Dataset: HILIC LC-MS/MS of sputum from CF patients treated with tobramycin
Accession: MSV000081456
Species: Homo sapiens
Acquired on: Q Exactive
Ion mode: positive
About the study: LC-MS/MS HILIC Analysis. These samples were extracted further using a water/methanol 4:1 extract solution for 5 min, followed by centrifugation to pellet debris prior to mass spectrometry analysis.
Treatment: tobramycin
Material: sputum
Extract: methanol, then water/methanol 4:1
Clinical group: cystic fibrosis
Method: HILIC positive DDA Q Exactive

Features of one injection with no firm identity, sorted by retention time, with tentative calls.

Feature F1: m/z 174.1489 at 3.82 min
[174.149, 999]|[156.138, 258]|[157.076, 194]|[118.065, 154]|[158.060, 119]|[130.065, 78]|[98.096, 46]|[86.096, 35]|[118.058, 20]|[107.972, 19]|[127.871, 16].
Ion formula probably C9H20NO2+.

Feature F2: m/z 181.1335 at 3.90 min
[181.133, 999] [C10H17N2O+ (precursor)]|[139.123, 536] [C8H15N2+ loss of C2H2O]|[125.096, 163] [C8H13O+ loss of C2H4N2]|[136.075, 150] [C8H10NO+ loss of C2H7N]|[124.112, 144] [C8H14N+ loss of C2H3NO]|[112.967, 119]|[123.081, 82] [C8H11O+ loss of C2H6N2]|[98.096, 80] [C6H12N+ loss of C4H5NO]|[111.091, 75] [C6H11N2+ loss of C4H6O]|[116.972, 75]|[139.988, 74]|[166.110, 67] [C9H14N2O+•]|[97.076, 37] [C5H9N2+ loss of C5H8O]|[140.961, 31].
C10H17N2O+; most likely C10H16N2O as [M+H]+. No structure assigned. Estimated probability 0.76.

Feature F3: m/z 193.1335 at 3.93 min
[193.133, 999] [C11H17N2O+ (precursor)]|[135.044, 123]|[179.118, 72] [C10H15N2O+ loss of CH2]|[149.071, 39] [C8H9N2O+ loss of C3H8]|[178.110, 37] [C10H14N2O+•]|[176.107, 32] [C11H14NO+ loss of NH3]|[166.097, 31]|[107.060, 29] [C6H7N2+ loss of C5H10O].
The ion is C11H17N2O+. Estimated probability 0.93.

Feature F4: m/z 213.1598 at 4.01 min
[213.160, 999] [C11H21N2O2+ (precursor)]|[100.112, 228] [C6H14N+]|[88.076, 115] [C4H10NO+]|[149.940, 109]|[98.096, 36] [C6H12N+]|[196.132, 36]|[139.075, 35] [C8H11O2+ loss of C3H10N2]|[169.170, 29] [C10H21N2+ loss of CO2]|[96.071, 25]|[131.929, 23].
C11H21N2O2+; most likely C11H20N2O2 as [M+H]+. No structure assigned. Class: Carboxylic acids and derivatives. Estimated probability 0.85.

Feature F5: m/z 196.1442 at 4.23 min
[120.081, 999] [C8H10N+ loss of C2H8N2O]|[196.145, 886] [C10H18N3O+ (precursor)]|[140.071, 524]|[125.071, 446] [C6H9N2O+ loss of C4H9N]|[179.118, 410] [C10H15N2O+ loss of NH3]|[137.107, 273] [C8H13N2+ loss of C2H5NO]|[138.091, 114] [C8H12NO+ loss of C2H6N2]|[153.138, 112] [C9H17N2+ loss of HNCO]|[134.096, 72] [C9H12N+ loss of CH6N2O]|[167.117, 70] [C9H15N2O+ loss of CH3N]|[151.124, 70] [C9H15N2+ loss of CH3NO]|[121.084, 55]|[139.074, 47].
Ion formula probably C10H18N3O+. Estimated probability 0.77.

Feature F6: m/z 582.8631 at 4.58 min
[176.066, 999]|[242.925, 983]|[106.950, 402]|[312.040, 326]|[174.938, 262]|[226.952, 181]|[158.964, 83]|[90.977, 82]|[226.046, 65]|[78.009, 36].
Reads as inorganic or metal-containing ion. Estimated probability 0.80.

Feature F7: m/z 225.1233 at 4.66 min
[225.123, 999] [C11H17N2O3+ (precursor)]|[179.118, 138] [C10H15N2O+ loss of CH2O2]|[119.984, 22]|[180.120, 21]|[94.918, 19].
C11H17N2O3+; most likely C11H16N2O3 as [M+H]+. No structure assigned. Estimated probability 0.77.

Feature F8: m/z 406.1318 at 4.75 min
[406.132, 999] [C14H25NNaO11+ (precursor)]|[226.069, 132] [C8H13NNaO5+]|[203.053, 43] [C6H12NaO6+]|[322.742, 36]|[166.187, 26]|[82.053, 25]|[88.007, 22].
C14H25NNaO11+; most likely C14H25NO11 as [M+Na]+. No structure assigned. Estimated probability 0.77.
Ranked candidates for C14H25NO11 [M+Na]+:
- GlcNAcbeta1-3Galbeta, CC(=O)NC1C(OC2C(O)C(O)OC(CO)C2O)OC(CO)C(O)C1O: 17%
- beta-GalpNAc-(1->2)-Galp, CC(=O)NC1C(OC2C(O)OC(CO)C(O)C2O)OC(CO)C(O)C1O: 15%
- beta-GalNAc-(1->4)-Gal, CC(=O)NC1C(OC2C(CO)OC(O)C(O)C2O)OC(CO)C(O)C1O: 8%
- CC(=O)NC1C(OCC(=O)C(O)C(O)C(O)CO)OC(CO)C(O)C1O: 5%
- beta-GlcpNAc-(1->6)-Galp, CC(=O)NC1C(OCC2OC(O)C(O)C(O)C2O)OC(CO)C(O)C1O: 4%
- none of these: 51%

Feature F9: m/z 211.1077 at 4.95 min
[211.108, 999] [C10H15N2O3+ (precursor)]|[141.139, 111]|[167.154, 98]|[116.071, 83] [C5H10NO2+ loss of C5H5NO]|[165.102, 70] [C9H13N2O+ loss of CH2O2]|[126.128, 61]|[96.081, 55] [C6H10N+]|[98.060, 29] [C5H8NO+]|[98.096, 28] [C6H12N+]|[100.112, 21]|[113.107, 19] [C6H13N2+ loss of C4H2O3]|[195.076, 19] [C9H11N2O3+ loss of CH4]|[168.158, 18]|[124.112, 18] [C8H14N+ loss of C2HNO3].
Ion formula probably C10H15N2O3+. This scan alone may not settle the call. Estimated probability 0.81.

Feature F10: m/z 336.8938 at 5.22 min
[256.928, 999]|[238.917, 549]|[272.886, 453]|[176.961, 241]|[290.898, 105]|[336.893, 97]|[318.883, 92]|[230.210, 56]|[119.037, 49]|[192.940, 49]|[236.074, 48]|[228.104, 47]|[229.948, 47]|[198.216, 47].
Reads as inorganic or metal-containing ion. Estimated probability 0.80.

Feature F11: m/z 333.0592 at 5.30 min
[137.046, 999] [C5H5N4O+ (piece *n1cnc2c(=O)nc[nH]c21)]|[81.034, 269] [C5H5O+]|[138.049, 39]|[316.893, 28].
[M+H]+ of C10H13N4O7P, probably 2'-Deoxyinosine-5'-monophosphate, O=c1nc[nH]c2c1ncn2C1CC(O)C(COP(=O)(O)O)O1. Estimated probability 0.83.
Ranked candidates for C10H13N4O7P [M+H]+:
- 2'-Deoxyinosine-5'-monophosphate, O=c1nc[nH]c2c1ncn2C1CC(O)C(COP(=O)(O)O)O1: 83%
- none of these: 17%

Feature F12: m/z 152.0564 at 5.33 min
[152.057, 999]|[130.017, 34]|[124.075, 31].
The ion is C5H6N5O+. This scan alone may not settle the call.

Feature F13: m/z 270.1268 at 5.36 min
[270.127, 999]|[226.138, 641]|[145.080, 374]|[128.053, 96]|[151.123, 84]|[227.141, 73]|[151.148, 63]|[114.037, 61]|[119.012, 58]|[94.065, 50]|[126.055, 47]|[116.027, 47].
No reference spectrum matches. Ranked ion formulas (unconfirmed): C12H20N3O2S+ (score 0.79, explains 87%). The first would be C12H19N3O2S as [M+H]+. Assuming C12H20N3O2S+: peaks explained: 226.138 C11H20N3S+, 151.148 C11H19+, 151.123 C9H15N2+, 145.080 C6H13N2S+, 128.053 C6H10NS+, 126.055 C6H8NO2+, 116.027 C3H6N3S+, 114.037 C5H8NS+, 94.065 C6H8N+. Mass differences fit CO2 to 226.138.

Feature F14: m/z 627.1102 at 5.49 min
[81.034, 999] [C5H5O+]|[305.052, 188]|[161.060, 148]|[207.076, 78]|[82.037, 68]|[306.056, 42]|[127.050, 25].
Tentatively Cc1cn(C2CC(O)C(COP(=O)(O)OC3OC(n4cc(C)c(=O)[nH]c4=O)CC3COP(=O)(O)O)O2)c(=O)[nH]c1=O or a related isomer (C20H28N4O15P2, [M+H]+). Class: Pyrimidine nucleotides. Estimated probability 0.52.
Ranked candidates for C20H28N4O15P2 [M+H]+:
- Cc1cn(C2CC(O)C(COP(=O)(O)OC3CC(n4cc(C)c(=O)[nH]c4=O)OC3COP(=O)(O)O)O2)c(=O)[nH]c1=O: 22%
- Cc1cn(C2CC(OP(=O)(O)O)C(COP(=O)(O)OC3CC(n4cc(C)c(=O)[nH]c4=O)OC3CO)O2)c(=O)[nH]c1=O: 6%
- Cc1cn(C2CC(O)C(COP(=O)(O)OP(=O)(O)OCC3OC(n4cc(C)c(=O)[nH]c4=O)CC3O)O2)c(=O)[nH]c1=O: 4%
- Cc1cn(C2CC(O)C(COP(=O)(O)OC3OC(n4cc(C)c(=O)[nH]c4=O)CC3COP(=O)(O)O)O2)c(=O)[nH]c1=O: 4%
- none of these: 64%

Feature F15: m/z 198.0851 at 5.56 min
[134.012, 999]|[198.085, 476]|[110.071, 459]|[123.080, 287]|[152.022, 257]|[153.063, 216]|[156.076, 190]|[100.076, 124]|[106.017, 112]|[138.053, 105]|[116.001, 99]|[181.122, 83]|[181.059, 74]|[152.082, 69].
The ion is C6H13N3NaO3+. This scan alone may not settle the call.
